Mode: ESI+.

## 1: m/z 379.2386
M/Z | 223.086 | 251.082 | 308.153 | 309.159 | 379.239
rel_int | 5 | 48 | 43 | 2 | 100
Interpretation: Tentatively 1,4-bis(pentylamino)anthracene-9,10-dione, CCCCCNc1ccc(NCCCCC)c2c1C(=O)c1ccccc1C2=O (C24H30N2O2, [M+H]+). tR 3.6 min.
Peak formulas, by exact mass: 379.239 C24H31N2O2+ precursor; 251.082 C15H11N2O2+ loss of C9H20; 223.086 C14H11N2O+ loss of C10H20O
Ranked candidates for C24H30N2O2 [M+H]+: 1,4-bis(pentylamino)anthracene-9,10-dione, CCCCCNc1ccc(NCCCCC)c2c1C(=O)c1ccccc1C2=O, p=51%; 1,4-bis(3-methylbutylamino)anthracene-9,10-dione, CC(C)CCNc1ccc(NCCC(C)C)c2c1C(=O)c1ccccc1C2=O, p=10%; something else, p=39%

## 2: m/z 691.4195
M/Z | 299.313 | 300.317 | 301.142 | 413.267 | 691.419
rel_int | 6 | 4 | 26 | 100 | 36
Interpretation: C40H60NaO8+; most likely C40H60O8 as [M+Na]+. No structure assigned. tR 3.6 min.
Ranked candidates for C40H60O8 [M+Na]+: CCC(C)C(=O)c1c(O)c(CC=C(C)C)c(O)c(C(CCCCC(C)C)c2c(O)c(CC=C(C)C)c(O)c(C(O)C(C)CC)c2O)c1O (in silico), p=16%; something else, p=84%

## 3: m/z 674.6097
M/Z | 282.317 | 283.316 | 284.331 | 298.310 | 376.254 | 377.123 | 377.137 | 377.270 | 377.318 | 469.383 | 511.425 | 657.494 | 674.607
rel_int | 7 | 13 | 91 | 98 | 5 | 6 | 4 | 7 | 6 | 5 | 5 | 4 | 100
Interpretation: Tentative formulas, best first: C43H80NO4+ (51% of fragment height). Under C43H80NO4+: fragment formulas: 377.270 C23H37O4+, 298.310 C19H40NO+, 284.331 C19H42N+, 282.317 C19H40N+. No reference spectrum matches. tR 3.6 min.

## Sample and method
Source: Mus musculus
Time: 24 weeks of age
Strain: C57BL/6
Material: dorsal root ganglia
Treatment: control diet
Data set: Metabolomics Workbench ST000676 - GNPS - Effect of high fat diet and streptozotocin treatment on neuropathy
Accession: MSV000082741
